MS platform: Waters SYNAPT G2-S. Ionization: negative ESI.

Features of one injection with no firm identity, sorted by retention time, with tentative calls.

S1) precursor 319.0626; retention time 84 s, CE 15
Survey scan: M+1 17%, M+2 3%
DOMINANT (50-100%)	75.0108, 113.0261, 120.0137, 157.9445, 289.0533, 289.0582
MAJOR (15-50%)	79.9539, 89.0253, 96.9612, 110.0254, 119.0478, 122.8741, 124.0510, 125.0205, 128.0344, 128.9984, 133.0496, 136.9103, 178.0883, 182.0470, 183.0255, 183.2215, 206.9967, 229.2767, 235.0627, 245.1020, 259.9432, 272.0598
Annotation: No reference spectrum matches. No formula scored well. Precursor loses CH2O to 289.0533.

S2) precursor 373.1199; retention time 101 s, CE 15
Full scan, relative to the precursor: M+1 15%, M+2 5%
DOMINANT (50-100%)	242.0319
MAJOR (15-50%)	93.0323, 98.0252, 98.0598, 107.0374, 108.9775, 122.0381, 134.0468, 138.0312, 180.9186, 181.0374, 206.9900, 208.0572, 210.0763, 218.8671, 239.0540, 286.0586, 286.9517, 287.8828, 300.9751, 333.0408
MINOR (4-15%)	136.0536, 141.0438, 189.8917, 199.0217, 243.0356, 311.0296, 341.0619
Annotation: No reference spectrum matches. No formula scored well.

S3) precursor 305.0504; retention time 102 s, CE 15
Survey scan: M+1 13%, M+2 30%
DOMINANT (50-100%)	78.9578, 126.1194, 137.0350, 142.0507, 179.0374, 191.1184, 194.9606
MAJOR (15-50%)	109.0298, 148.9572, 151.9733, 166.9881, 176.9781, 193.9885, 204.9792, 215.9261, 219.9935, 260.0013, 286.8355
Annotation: Tentative composition C9H12F3O8-. Another ion of the same compound would help confirm this. Much of the strong signal is not assigned to this ion.
